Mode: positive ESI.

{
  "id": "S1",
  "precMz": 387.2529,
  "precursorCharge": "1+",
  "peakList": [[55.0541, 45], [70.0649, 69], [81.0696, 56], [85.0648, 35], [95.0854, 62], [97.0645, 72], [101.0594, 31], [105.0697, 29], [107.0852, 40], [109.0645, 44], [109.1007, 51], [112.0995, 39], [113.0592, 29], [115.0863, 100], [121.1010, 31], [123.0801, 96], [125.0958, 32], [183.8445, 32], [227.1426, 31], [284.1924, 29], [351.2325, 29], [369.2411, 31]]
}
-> Precursor loses H2O to 369.2411. Low-mass fragments fit 125.0958 C8H13O+, 123.0801 C8H11O+, 121.1010 C9H13+, 115.0863 C5H11N2O+, 113.0592 C6H9O2+, 109.1007 C8H13+, 109.0645 C7H9O+, 107.0852 C8H11+, 105.0697 C8H9+, 101.0594 C5H9O2+, 97.0645 C6H9O+, 95.0854 C7H11+, 85.0648 C5H9O+, 81.0696 C6H9+, 70.0649 C4H8N+, 55.0541 C4H7+. tR 523 s. Energy setting: 35.

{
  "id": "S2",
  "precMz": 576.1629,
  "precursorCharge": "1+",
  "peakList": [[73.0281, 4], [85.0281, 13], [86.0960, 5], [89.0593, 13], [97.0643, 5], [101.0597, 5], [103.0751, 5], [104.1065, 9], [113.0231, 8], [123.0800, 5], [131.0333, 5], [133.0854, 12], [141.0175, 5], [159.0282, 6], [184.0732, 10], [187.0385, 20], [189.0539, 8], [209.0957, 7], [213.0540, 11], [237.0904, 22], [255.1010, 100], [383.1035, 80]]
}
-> Low-mass fragments fit 159.0282 C6H7O5+, 133.0854 C6H13O3+, 131.0333 C5H7O4+, 113.0231 C5H5O3+, 104.1065 C5H14NO+, 103.0751 C5H11O2+, 101.0597 C5H9O2+, 97.0643 C6H9O+, 89.0593 C4H9O2+, 86.0960 C5H12N+, 85.0281 C4H5O2+. Formula candidates: C27H31NO11P+ (score 0.39, explains 100%); C32H27NNaO8+ (score 0.32, explains 100%); C28H31ClNO10+ (score 0.26, explains 100%). tR 528 s. Energy setting: 35.

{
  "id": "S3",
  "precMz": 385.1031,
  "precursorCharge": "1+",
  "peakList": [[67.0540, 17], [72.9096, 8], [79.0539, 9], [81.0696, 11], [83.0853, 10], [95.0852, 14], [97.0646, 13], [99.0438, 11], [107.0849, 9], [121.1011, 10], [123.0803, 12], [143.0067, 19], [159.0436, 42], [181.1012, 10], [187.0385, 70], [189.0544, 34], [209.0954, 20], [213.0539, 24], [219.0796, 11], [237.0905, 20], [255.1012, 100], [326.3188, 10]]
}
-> Low-mass fragments fit 123.0803 C8H11O+, 121.1011 C9H13+, 107.0849 C8H11+, 99.0438 C5H7O2+, 97.0646 C6H9O+, 95.0852 C7H11+, 83.0853 C6H11+, 81.0696 C6H9+, 79.0539 C6H7+, 67.0540 C5H7+. tR 528 s. Energy setting: 35.

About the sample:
Organism: Homo sapiens
Instrument: Thermo Orbitrap Fusion Lumos Tribrid
Sample: time: day 28 after CAR T infusion; treatment: CD19 CAR T cell therapy; clinical group: leukemia, short-term responder to CD19 CAR T therapy; method: reversed-phase positive; material: bone marrow serum; outcome: Short term responders
Project: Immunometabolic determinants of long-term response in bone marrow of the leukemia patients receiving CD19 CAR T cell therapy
